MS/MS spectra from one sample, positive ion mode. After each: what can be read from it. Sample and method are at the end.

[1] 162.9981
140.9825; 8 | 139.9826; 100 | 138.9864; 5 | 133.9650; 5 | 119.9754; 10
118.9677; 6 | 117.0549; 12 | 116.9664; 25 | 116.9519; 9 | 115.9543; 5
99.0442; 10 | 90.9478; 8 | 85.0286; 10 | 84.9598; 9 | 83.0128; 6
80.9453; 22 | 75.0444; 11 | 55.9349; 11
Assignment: Likely inorganic or metal-containing ion. Observed at 0.3 min.

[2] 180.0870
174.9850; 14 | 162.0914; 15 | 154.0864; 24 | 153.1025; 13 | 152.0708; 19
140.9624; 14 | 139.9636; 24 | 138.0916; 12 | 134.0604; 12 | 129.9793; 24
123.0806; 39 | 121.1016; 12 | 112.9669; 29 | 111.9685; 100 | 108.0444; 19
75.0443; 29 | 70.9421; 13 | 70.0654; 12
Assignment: The ion is C6H14NO5+. This scan alone may not settle the call. Much of the strong signal is not assigned to this ion. Observed at 0.3 min.

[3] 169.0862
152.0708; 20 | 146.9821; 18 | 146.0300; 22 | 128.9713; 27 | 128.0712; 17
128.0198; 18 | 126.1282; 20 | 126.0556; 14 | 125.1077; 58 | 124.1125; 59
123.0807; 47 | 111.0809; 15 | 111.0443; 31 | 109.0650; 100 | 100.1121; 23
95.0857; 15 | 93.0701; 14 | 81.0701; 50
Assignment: Precursor loses CH2O2 to 123.0807, C2H4O2 to 109.0650, C2H2O3 to 95.0857. Small ions: 128.0712 C6H10NO2+, 126.0556 C6H8NO2+, 123.0807 C8H11O+, 111.0809 C7H11O+, 111.0443 C6H7O2+, 109.0650 C7H9O+, 95.0857 C7H11+, 93.0701 C7H9+, 81.0701 C6H9+. Observed at 0.3 min.

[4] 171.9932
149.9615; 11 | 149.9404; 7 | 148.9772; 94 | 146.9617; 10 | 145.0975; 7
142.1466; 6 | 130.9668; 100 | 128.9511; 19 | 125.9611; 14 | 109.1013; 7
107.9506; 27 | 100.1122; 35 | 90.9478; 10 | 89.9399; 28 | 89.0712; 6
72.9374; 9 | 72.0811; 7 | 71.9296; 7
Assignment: Likely inorganic or metal-containing ion. Observed at 0.3 min.

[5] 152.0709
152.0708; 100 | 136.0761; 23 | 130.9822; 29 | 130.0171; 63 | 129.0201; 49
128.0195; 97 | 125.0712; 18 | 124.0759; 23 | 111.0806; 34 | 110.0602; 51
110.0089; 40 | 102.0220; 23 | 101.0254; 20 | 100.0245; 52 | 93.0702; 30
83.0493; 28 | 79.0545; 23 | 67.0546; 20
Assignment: Ion C8H10NO2+, likely [M+H]+ of C8H9NO2; structure open. Observed at 0.4 min.

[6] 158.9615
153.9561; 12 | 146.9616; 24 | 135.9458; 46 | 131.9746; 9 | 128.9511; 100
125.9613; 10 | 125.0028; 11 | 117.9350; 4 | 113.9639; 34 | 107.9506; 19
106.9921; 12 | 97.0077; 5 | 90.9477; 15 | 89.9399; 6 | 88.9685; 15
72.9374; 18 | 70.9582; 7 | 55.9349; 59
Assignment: Likely inorganic or metal-containing ion. Observed at 0.4 min.

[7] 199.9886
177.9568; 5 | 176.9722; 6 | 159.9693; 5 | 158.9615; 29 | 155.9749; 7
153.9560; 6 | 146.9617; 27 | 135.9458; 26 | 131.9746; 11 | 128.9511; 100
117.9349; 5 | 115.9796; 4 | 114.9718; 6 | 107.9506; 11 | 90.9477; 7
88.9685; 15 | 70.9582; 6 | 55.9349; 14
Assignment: Likely inorganic or metal-containing ion. Observed at 0.5 min.

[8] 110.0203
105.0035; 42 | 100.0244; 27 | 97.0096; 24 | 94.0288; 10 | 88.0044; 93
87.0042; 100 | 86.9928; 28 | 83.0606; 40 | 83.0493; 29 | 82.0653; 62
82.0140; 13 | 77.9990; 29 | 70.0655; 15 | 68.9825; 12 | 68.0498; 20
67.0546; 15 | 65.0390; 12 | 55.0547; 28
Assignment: Likely magnesium adduct ion: MgC2H4N3O+. Observed at 0.5 min.

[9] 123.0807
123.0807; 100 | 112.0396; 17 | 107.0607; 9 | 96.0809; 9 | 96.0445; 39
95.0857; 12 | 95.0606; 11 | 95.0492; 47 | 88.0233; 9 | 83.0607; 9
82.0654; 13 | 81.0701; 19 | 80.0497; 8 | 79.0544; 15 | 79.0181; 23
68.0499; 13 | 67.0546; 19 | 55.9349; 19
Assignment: Ion C8H11O+, likely [M+H]+ of C8H10O; structure open. Observed at 0.5 min.

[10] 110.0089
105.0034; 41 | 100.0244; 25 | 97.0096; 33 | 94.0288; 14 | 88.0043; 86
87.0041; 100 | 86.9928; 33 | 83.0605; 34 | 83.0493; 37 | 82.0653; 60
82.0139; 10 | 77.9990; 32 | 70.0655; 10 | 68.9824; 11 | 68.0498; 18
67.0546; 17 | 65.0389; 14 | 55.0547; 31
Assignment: Likely magnesium adduct ion: MgC3H4NO2+. This scan alone may not settle the call. Observed at 0.6 min.

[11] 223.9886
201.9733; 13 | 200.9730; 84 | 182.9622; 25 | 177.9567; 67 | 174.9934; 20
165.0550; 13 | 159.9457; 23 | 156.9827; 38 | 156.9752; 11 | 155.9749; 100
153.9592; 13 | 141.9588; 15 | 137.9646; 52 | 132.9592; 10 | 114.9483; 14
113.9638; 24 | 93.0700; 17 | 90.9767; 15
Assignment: Likely inorganic or metal-containing ion. Observed at 0.6 min.

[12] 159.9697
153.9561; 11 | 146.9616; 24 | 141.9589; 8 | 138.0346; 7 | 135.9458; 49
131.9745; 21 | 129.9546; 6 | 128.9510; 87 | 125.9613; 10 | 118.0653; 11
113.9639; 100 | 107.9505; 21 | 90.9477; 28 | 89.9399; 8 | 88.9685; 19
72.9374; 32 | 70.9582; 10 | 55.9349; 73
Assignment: Likely inorganic or metal-containing ion. Observed at 0.6 min.

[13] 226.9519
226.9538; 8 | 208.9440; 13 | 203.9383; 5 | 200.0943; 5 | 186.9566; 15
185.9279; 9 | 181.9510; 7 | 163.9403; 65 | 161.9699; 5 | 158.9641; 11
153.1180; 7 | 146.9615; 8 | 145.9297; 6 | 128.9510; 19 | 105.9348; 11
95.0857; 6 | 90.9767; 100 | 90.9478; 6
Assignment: Likely inorganic or metal-containing ion. Observed at 0.6 min.

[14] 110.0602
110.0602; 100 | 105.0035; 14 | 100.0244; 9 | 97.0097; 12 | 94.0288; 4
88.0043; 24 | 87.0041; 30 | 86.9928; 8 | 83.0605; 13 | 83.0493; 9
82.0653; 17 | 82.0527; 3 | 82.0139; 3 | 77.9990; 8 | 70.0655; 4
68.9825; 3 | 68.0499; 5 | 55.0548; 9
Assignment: The ion is C6H8NO+. This scan alone may not settle the call. Observed at 0.6 min.

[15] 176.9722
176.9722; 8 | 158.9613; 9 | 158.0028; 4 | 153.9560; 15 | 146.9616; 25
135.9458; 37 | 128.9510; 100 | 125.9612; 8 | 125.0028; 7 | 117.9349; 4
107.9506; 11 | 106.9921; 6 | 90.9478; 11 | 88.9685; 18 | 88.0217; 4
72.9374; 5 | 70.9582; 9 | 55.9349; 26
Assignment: Likely inorganic or metal-containing ion. Observed at 0.6 min.

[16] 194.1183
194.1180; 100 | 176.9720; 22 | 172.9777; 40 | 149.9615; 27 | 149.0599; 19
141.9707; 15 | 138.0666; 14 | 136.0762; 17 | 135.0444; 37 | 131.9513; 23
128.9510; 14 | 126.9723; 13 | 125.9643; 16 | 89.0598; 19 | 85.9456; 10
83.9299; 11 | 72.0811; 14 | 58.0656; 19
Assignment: Best ion formula, uncertain: C11H16NO2+. This scan alone may not settle the call. Observed at 0.7 min.

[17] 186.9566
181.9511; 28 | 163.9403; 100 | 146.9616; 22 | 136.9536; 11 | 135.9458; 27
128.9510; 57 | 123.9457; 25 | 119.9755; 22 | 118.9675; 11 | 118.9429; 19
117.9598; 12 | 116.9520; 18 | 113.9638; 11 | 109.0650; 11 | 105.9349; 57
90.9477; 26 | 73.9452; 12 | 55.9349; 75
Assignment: Likely inorganic or metal-containing ion. Observed at 0.7 min.

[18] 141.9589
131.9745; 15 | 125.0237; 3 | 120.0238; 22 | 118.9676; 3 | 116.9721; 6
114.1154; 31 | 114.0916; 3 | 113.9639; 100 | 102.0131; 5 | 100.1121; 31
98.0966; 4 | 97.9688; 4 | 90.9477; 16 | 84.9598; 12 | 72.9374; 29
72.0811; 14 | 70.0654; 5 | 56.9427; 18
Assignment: Likely inorganic or metal-containing ion. Observed at 0.7 min.

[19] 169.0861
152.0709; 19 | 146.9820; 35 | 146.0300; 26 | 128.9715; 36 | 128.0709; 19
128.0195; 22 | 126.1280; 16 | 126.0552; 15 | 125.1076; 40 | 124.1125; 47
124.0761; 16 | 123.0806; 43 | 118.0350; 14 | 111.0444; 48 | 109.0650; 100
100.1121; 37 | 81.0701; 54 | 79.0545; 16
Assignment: Ion C9H13O3+, likely [M+H]+ of C9H12O3; structure open. Much of the strong signal is not assigned to this ion. Observed at 0.7 min.

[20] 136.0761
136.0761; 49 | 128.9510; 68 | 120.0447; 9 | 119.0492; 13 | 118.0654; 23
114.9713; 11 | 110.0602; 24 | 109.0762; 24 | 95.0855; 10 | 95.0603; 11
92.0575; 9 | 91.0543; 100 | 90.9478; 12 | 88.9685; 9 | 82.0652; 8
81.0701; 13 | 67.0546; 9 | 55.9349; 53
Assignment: The ion is C8H10NO+. Observed at 0.7 min.

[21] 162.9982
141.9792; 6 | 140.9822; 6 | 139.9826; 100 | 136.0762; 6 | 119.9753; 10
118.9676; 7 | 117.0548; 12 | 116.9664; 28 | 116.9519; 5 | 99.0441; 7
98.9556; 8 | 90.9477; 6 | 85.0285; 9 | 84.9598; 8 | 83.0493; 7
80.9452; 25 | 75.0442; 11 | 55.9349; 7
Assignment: Likely inorganic or metal-containing ion. Observed at 0.7 min.

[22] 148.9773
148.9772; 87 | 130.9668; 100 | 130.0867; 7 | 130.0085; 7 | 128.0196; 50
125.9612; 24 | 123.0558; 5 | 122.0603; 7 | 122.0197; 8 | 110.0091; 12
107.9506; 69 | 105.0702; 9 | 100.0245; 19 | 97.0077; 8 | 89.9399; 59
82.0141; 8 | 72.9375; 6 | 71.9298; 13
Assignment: Likely inorganic or metal-containing ion. Observed at 0.7 min.

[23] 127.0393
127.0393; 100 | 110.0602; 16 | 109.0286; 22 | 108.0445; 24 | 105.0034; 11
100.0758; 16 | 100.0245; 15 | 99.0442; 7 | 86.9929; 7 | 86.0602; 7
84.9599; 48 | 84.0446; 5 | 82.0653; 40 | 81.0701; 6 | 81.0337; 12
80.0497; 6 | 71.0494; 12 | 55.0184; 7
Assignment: The ion is C6H7O3+. This scan alone may not settle the call. Much of the strong signal is not assigned to this ion. Observed at 0.8 min.

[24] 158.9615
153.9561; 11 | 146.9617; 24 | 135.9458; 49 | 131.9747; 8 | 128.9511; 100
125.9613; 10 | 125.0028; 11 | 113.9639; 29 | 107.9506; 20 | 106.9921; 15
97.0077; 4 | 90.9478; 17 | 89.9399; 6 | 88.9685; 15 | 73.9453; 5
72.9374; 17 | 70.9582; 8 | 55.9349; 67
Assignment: Likely inorganic or metal-containing ion. Observed at 0.8 min.

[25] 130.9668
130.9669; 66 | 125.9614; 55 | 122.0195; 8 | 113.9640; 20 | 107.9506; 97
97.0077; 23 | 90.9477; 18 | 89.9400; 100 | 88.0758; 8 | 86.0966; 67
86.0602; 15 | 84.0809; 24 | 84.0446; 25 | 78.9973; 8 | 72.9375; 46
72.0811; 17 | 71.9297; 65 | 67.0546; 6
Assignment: Likely iron adduct ion: FeC2H5NO2+. Observed at 0.8 min.

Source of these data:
MS platform: Q Exactive
Study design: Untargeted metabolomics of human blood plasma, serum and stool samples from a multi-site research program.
Sample metadata: run type: blank
Project: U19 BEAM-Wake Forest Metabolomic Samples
Tags: Serum, Plasma, Fecal
Repository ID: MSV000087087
